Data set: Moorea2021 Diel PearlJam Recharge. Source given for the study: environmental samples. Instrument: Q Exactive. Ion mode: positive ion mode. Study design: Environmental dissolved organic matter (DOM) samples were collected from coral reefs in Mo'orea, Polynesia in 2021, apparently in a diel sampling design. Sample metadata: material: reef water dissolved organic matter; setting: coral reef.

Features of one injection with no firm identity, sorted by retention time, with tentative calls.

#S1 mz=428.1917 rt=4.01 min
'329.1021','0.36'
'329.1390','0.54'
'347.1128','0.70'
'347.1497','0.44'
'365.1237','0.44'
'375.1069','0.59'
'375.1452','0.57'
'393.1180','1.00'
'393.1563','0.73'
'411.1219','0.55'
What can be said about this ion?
Ion C20H30NO9+, likely [M+NH4]+ of C20H26O9; structure open. Confidence 0.96.
Peak formulas, by exact mass: m/z 375.1452 C20H23O7+ (2 H2O + NH3 lost); m/z 365.1237 C18H21O8+ (C2H9NO lost); m/z 347.1497 C19H23O6+ (CH7NO3 lost); m/z 347.1128 C18H19O7+ (C2H11NO2 lost); m/z 329.1390 C19H21O5+ (CH9NO4 lost); m/z 329.1021 C18H17O6+ (C2H13NO3 lost)

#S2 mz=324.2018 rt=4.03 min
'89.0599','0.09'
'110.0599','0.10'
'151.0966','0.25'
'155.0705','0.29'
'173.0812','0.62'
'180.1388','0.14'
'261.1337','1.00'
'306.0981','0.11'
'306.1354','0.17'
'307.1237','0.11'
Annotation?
Tentatively 6-[2-[2-(2-ethoxyethoxy)ethoxy]ethoxy]-6-oxohexanoic acid, CCOCCOCCOCCOC(=O)CCCCC(=O)O or a related isomer (C14H26O7, [M+NH4]+). Confidence 0.50.
Peak formulas, by exact mass: m/z 261.1337 C12H21O6+ (C2H9NO lost); m/z 180.1388 C11H18NO+; m/z 173.0812 C8H13O4+; m/z 155.0705 C8H11O3+; m/z 151.0966 C6H15O4+; m/z 89.0599 C4H9O2+

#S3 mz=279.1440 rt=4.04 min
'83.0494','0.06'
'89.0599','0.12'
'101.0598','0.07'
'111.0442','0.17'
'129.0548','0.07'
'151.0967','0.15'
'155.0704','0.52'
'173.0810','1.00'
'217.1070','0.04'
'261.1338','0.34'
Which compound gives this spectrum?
Tentatively O=C(CCCCC(=O)OCCOCCO)OCCO or a related isomer (C12H22O7, [M+H]+). Class: Fatty Acyls. Confidence 0.52.
Structure candidates for C12H22O7 [M+H]+, most likely first: O=C(CCCCC(=O)OCCOCCO)OCCO (0.27); 6-[2-[2-(2-hydroxyethoxy)ethoxy]ethoxy]-6-oxohexanoic acid, O=C(O)CCCCC(=O)OCCOCCOCCO (0.03); none of these (0.70)
Peak formulas, by exact mass: m/z 261.1338 C12H21O6+ (H2O lost); m/z 217.1070 C10H17O5+ (C2H6O2 lost); m/z 173.0810 C8H13O4+; m/z 151.0967 C6H15O4+; m/z 129.0548 C6H9O3+; m/z 111.0442 C6H7O2+; m/z 101.0598 C5H9O2+; m/z 89.0599 C4H9O2+; m/z 83.0494 C5H7O+

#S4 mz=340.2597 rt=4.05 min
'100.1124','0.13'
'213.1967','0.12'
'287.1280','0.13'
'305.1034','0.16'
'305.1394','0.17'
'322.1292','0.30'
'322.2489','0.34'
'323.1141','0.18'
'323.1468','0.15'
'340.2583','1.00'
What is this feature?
Ion formula C18H34N3O3+; adduct and structure open. This scan alone may not settle the call.

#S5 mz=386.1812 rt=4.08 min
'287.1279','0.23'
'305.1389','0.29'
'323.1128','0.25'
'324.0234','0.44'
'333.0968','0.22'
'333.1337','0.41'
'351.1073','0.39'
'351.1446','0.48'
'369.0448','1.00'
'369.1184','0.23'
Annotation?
Ion C18H28NO8+, likely [M+NH4]+ of C18H24O8; structure open. Confidence 0.94.
Peak formulas, by exact mass: m/z 351.1446 C18H23O7+ (H2O + NH3 lost); m/z 333.1337 C18H21O6+ (2 H2O + NH3 lost); m/z 323.1128 C16H19O7+ (C2H9NO lost); m/z 305.1389 C17H21O5+ (CH7NO3 lost); m/z 287.1279 C17H19O4+ (CH9NO4 lost)

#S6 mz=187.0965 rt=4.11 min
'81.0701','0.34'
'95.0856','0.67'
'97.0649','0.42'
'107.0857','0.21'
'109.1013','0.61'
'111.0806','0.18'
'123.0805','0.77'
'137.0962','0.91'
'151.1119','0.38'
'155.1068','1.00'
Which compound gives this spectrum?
Ion formula C9H15O4+; adduct and structure open. Confidence 0.99.
Peak formulas, by exact mass: m/z 123.0805 C8H11O+ (CH2O2 + H2O lost); m/z 111.0806 C7H11O+ (C2H4O3 lost); m/z 109.1013 C8H13+ (CH2O4 lost); m/z 107.0857 C8H11+ (CH4O4 lost); m/z 97.0649 C6H9O+ (C3H6O3 lost); m/z 95.0856 C7H11+ (C2H4O4 lost); m/z 81.0701 C6H9+

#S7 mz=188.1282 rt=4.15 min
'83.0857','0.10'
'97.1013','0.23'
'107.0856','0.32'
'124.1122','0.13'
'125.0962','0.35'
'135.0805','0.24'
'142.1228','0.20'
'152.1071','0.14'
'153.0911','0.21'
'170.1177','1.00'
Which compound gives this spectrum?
Tentatively 9-amino-9-oxononanoic acid, NC(=O)CCCCCCCC(=O)O (C9H17NO3, [M+H]+). Class: Fatty Acyls. Confidence 0.53.
Structure candidates for C9H17NO3 [M+H]+, most likely first: 9-amino-9-oxononanoic acid, NC(=O)CCCCCCCC(=O)O (0.53); 8-amino-7-oxononanoic acid, CC(N)C(=O)CCCCCC(=O)O (0.07); 8-amino-2-methyl-8-oxooctanoic acid, CC(CCCCCC(N)=O)C(=O)O (0.05); none of these (0.35)
Peak formulas, by exact mass: m/z 170.1177 C9H16NO2+ (H2O lost); m/z 153.0911 C9H13O2+ (H2O + NH3 lost); m/z 152.1071 C9H14NO+ (2 H2O lost); m/z 142.1228 C8H16NO+ (CH2O2 lost); m/z 135.0805 C9H11O+ (2 H2O + NH3 lost); m/z 125.0962 C8H13O+ (CH5NO2 lost); m/z 124.1122 C8H14N+ (CH2O2 + H2O lost); m/z 107.0856 C8H11+ (CH7NO3 lost); m/z 97.1013 C7H13+ (C2H5NO3 lost); m/z 83.0857 C6H11+

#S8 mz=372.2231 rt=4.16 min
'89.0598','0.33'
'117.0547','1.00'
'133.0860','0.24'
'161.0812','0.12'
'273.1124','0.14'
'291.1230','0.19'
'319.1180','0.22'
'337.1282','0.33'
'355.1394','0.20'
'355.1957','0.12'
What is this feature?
Tentatively COC(=O)COCCOCCOCCOCCOCCOCCO or a related isomer (C15H30O9, [M+NH4]+). Class: Carboxylic acids and derivatives. Confidence 0.51.
Structure candidates for C15H30O9 [M+NH4]+, most likely first: COC(=O)COCCOCCOCCOCCOCCOCCO (0.17); O=C(O)CCOCCOCCOCCOCCOCCOCCO (0.04); none of these (0.79)
Peak formulas, by exact mass: m/z 355.1957 C15H31O9+ (NH3 lost); m/z 161.0812 C7H13O4+; m/z 133.0860 C6H13O3+; m/z 117.0547 C5H9O3+; m/z 89.0598 C4H9O2+

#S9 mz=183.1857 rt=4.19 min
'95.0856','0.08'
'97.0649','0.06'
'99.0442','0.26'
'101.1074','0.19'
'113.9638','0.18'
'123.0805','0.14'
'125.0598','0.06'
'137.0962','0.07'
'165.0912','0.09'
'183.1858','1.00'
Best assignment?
Ion C11H23N2+, likely [M+H]+ of C11H22N2; structure open.

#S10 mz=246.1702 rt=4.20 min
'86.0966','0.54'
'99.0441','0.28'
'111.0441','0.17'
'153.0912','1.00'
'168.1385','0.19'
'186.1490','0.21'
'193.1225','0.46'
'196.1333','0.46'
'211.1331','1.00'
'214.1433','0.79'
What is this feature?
Ion formula C12H24NO4+; adduct and structure open. This scan alone may not settle the call. Confidence 0.98.
Peak formulas, by exact mass: m/z 214.1433 C11H20NO3+ (CH4O lost); m/z 211.1331 C12H19O3+ (H2O + NH3 lost); m/z 196.1333 C11H18NO2+ (CH6O2 lost); m/z 193.1225 C12H17O2+ (2 H2O + NH3 lost); m/z 186.1490 C10H20NO2+ (C2H4O2 lost); m/z 168.1385 C10H18NO+ (C2H6O3 lost); m/z 153.0912 C9H13O2+ (C3H11NO2 lost); m/z 111.0441 C6H7O2+; m/z 99.0441 C5H7O2+

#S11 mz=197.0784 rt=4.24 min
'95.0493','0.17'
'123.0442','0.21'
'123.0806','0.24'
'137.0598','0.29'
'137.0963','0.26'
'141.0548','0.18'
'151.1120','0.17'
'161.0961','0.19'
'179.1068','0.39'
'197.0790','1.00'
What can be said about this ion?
Ion C8H14NaO4+, likely [M+Na]+ of C8H14O4; structure open. Confidence 0.73.
Peak formulas, by exact mass: m/z 197.0790 C8H14NaO4+ (precursor); m/z 141.0548 C7H9O3+ (CH5NaO lost); m/z 137.0598 C8H9O2+ (H5NaO2 lost); m/z 123.0806 C8H11O+ (H3NaO3 lost); m/z 123.0442 C7H7O2+ (CH7NaO2 lost); m/z 95.0493 C6H7O+

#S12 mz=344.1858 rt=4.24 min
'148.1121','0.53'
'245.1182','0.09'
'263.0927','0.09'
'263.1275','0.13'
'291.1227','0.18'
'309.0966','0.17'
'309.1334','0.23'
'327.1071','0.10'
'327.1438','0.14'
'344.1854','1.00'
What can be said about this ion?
Ion formula probably C20H26NO4+.

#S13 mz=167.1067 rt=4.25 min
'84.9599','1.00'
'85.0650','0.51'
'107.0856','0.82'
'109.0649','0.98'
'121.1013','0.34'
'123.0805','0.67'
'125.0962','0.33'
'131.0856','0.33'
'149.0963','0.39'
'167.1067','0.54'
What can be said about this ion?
Ion formula C10H15O2+; adduct and structure open. Confidence 1.00.
Peak formulas, by exact mass: m/z 167.1067 C10H15O2+ (precursor); m/z 149.0963 C10H13O+ (H2O lost); m/z 131.0856 C10H11+ (2 H2O lost); m/z 125.0962 C8H13O+ (C2H2O lost); m/z 123.0805 C8H11O+ (C2H4O lost); m/z 121.1013 C9H13+ (CH2O2 lost); m/z 109.0649 C7H9O+ (C3H6O lost); m/z 107.0856 C8H11+ (C2H4O2 lost); m/z 85.0650 C5H9O+ (C5H6O lost)

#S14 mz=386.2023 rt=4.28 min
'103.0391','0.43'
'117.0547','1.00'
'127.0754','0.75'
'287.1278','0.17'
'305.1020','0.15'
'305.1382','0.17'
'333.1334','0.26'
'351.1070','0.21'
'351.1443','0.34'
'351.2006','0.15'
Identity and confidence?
Tentatively COC(=O)COCCOCCOCCOCCOCCOCC(=O)O or a related isomer (C15H28O10, [M+NH4]+). Confidence 0.51.
Structure candidates for C15H28O10 [M+NH4]+, most likely first: COC(=O)COCCOCCOCCOCCOCCOCC(=O)O (0.25); none of these (0.75)
Peak formulas, by exact mass: m/z 127.0754 C7H11O2+; m/z 117.0547 C5H9O3+; m/z 103.0391 C4H7O3+

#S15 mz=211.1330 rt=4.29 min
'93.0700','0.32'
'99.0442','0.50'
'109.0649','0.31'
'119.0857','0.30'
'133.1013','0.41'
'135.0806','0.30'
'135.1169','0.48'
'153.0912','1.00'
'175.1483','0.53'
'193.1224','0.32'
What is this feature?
Ion C12H19O3+, likely [M+H]+ of C12H18O3; structure open. Confidence 0.88.
Peak formulas, by exact mass: m/z 193.1224 C12H17O2+ (H2O lost); m/z 153.0912 C9H13O2+ (C3H6O lost); m/z 135.1169 C10H15+ (C2H4O3 lost); m/z 135.0806 C9H11O+ (C3H8O2 lost); m/z 133.1013 C10H13+ (C2H6O3 lost); m/z 119.0857 C9H11+ (C3H8O3 lost); m/z 109.0649 C7H9O+; m/z 99.0442 C5H7O2+; m/z 93.0700 C7H9+

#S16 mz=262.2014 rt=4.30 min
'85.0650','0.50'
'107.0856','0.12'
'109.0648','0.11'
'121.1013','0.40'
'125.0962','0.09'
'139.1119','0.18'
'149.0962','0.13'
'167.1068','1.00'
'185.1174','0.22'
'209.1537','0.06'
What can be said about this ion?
Ion C13H28NO4+, likely [M+NH4]+ of C13H24O4; structure open. Confidence 0.79.
Peak formulas, by exact mass: m/z 209.1537 C13H21O2+ (2 H2O + NH3 lost); m/z 185.1174 C10H17O3+ (C3H11NO lost); m/z 167.1068 C10H15O2+ (C3H13NO2 lost); m/z 149.0962 C10H13O+; m/z 139.1119 C9H15O+; m/z 125.0962 C8H13O+; m/z 121.1013 C9H13+; m/z 109.0648 C7H9O+; m/z 107.0856 C8H11+; m/z 85.0650 C5H9O+

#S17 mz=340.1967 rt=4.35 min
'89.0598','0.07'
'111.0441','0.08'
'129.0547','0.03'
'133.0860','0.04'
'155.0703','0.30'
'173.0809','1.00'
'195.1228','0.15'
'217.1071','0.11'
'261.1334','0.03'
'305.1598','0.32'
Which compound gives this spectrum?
Tentatively O=C(O)CCCCC(=O)OCCOCCOCCOCCO or a related isomer (C14H26O8, [M+NH4]+). Confidence 0.52.
Structure candidates for C14H26O8 [M+NH4]+, most likely first: O=C(O)CCCCC(=O)OCCOCCOCCOCCO (0.27); bis[2-(2-hydroxyethoxy)ethyl] hexanedioate, O=C(CCCCC(=O)OCCOCCO)OCCOCCO (0.06); none of these (0.67)
Peak formulas, by exact mass: m/z 305.1598 C14H25O7+ (H2O + NH3 lost); m/z 195.1228 C8H19O5+; m/z 173.0809 C8H13O4+; m/z 155.0703 C8H11O3+; m/z 133.0860 C6H13O3+; m/z 111.0441 C6H7O2+; m/z 89.0598 C4H9O2+

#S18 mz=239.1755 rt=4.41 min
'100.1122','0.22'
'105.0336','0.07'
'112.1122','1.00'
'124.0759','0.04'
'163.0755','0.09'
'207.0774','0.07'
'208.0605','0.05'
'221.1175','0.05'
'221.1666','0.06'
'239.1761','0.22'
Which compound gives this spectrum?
Ion C13H23N2O2+, likely [M+H]+ of C13H22N2O2; structure open. Confidence 0.82.
Peak formulas, by exact mass: m/z 239.1761 C13H23N2O2+ (precursor); m/z 124.0759 C7H10NO+; m/z 112.1122 C7H14N+; m/z 105.0336 C7H5O+; m/z 100.1122 C6H14N+

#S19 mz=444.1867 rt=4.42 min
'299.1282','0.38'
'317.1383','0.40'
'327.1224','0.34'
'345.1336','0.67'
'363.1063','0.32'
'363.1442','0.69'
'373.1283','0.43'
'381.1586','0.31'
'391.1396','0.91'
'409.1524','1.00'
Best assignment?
Ion C20H30NO10+, likely [M+NH4]+ of C20H26O10; structure open. Confidence 0.97.
Peak formulas, by exact mass: m/z 391.1396 C20H23O8+ (2 H2O + NH3 lost); m/z 373.1283 C20H21O7+ (H9NO3 lost); m/z 363.1442 C19H23O7+ (CH7NO3 lost); m/z 345.1336 C19H21O6+ (CH9NO4 lost); m/z 327.1224 C19H19O5+; m/z 317.1383 C18H21O5+; m/z 299.1282 C18H19O4+

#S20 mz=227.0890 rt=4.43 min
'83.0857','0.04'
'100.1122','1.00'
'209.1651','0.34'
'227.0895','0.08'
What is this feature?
Ion formula C9H16NaO5+; adduct and structure open. This ion alone may not settle the call. Much of the strong signal is not assigned to this ion.

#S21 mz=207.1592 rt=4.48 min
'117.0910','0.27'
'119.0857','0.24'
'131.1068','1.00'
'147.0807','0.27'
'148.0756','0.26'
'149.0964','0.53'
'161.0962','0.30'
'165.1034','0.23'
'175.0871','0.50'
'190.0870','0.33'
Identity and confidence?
Ion C10H23O4+, likely [M+H]+ of C10H22O4; structure open. Much of the strong signal is not assigned to this ion.

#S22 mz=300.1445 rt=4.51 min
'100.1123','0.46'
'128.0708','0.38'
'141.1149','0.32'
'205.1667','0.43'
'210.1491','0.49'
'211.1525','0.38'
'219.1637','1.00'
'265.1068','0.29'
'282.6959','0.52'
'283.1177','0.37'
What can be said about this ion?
Ion formula C14H22NO6+; adduct and structure open. This scan alone may not settle the call. Confidence 0.95.
Peak formulas, by exact mass: m/z 283.1177 C14H19O6+ (NH3 lost); m/z 265.1068 C14H17O5+ (H2O + NH3 lost); m/z 210.1491 C12H20NO2+ (C2H2O4 lost)

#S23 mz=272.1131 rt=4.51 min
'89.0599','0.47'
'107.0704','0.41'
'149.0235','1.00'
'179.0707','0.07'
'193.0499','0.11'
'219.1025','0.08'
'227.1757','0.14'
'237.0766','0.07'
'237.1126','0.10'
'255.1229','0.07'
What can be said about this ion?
Tentatively 2-[2-(2-hydroxyethoxy)ethoxycarbonyl]benzoic acid, O=C(O)c1ccccc1C(=O)OCCOCCO (C12H14O6, [M+NH4]+). Class: Benzene and substituted derivatives. Confidence 0.62.
Structure candidates for C12H14O6 [M+NH4]+, most likely first: 2-[2-(2-hydroxyethoxy)ethoxycarbonyl]benzoic acid, O=C(O)c1ccccc1C(=O)OCCOCCO (0.62); none of these (0.38)
Peak formulas, by exact mass: m/z 237.0766 C12H13O5+ (H2O + NH3 lost); m/z 193.0499 C10H9O4+ (C2H9NO2 lost); m/z 179.0707 C10H11O3+ (C2H7NO3 lost); m/z 149.0235 C8H5O3+; m/z 107.0704 C4H11O3+; m/z 89.0599 C4H9O2+

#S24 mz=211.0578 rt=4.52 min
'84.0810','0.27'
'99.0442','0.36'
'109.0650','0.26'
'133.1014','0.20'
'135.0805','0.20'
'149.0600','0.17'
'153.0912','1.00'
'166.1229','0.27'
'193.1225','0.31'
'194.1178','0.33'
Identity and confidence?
Small ions: 109.0650 C7H9O+, 99.0442 C5H7O2+.

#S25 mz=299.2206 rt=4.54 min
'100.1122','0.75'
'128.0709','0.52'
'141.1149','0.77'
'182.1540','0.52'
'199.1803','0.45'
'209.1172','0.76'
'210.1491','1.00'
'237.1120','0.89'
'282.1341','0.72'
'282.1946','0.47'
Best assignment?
Precursor loses NH3 to 282.1946. Small ions: 100.1122 C6H14N+.

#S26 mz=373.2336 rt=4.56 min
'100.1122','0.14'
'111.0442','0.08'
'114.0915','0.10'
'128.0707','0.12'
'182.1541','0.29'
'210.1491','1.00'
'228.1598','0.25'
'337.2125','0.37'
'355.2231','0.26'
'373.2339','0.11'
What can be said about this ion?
Tentatively O=C(O)CCCCC(=O)NCCCCCCNC(=O)CCCCC(=O)O or a related isomer (C18H32N2O6, [M+H]+). Confidence 0.51.
Structure candidates for C18H32N2O6 [M+H]+, most likely first: O=C(O)CCCCC(=O)NCCCCCCNC(=O)CCCCC(=O)O (0.25); none of these (0.75)
Peak formulas, by exact mass: m/z 373.2339 C18H33N2O6+ (precursor); m/z 355.2231 C18H31N2O5+ (H2O lost); m/z 337.2125 C18H29N2O4+ (2 H2O lost); m/z 228.1598 C12H22NO3+; m/z 210.1491 C12H20NO2+; m/z 182.1541 C11H20NO+; m/z 128.0707 C6H10NO2+; m/z 114.0915 C6H12NO+; m/z 111.0442 C6H7O2+; m/z 100.1122 C6H14N+

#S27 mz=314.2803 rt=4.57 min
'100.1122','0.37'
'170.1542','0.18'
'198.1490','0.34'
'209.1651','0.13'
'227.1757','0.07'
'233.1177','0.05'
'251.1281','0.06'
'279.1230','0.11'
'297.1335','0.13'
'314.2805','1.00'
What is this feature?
Ion C17H36N3O2+, likely [M+H]+ of C17H35N3O2; structure open. Confidence 0.87.
Structure candidates for C17H35N3O2 [M+H]+, most likely first: CCCCCNC(=O)CCCCC(=O)NCCCCCCN (in silico) (0.16); none of these (0.84)
Peak formulas, by exact mass: m/z 314.2805 C17H36N3O2+ (precursor); m/z 227.1757 C12H23N2O2+ (C5H13N lost); m/z 198.1490 C11H20NO2+; m/z 170.1542 C10H20NO+; m/z 100.1122 C6H14N+

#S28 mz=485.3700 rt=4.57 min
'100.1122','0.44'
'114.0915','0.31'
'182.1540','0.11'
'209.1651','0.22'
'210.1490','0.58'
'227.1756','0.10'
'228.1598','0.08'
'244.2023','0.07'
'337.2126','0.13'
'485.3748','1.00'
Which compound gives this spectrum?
Tentative formulas, best first: C25H49N4O5+ (81% of fragment height). Small ions: 114.0915 C6H12NO+, 100.1122 C6H14N+.

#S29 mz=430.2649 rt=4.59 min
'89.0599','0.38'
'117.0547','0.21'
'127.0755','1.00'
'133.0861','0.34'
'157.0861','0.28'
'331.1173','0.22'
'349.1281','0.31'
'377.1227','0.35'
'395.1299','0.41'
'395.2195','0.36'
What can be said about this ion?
Ion formula C18H40NO10+; adduct and structure open. This scan alone may not settle the call. Much of the strong signal is not assigned to this ion.

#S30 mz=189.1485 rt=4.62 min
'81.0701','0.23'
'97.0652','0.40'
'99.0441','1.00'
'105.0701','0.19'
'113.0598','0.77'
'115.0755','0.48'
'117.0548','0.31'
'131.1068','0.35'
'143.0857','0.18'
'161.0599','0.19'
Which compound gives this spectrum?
Tentative formulas, best first: C10H21O3+ (64% of fragment height). Small ions: 131.1068 C7H15O2+, 117.0548 C5H9O3+, 115.0755 C6H11O2+.
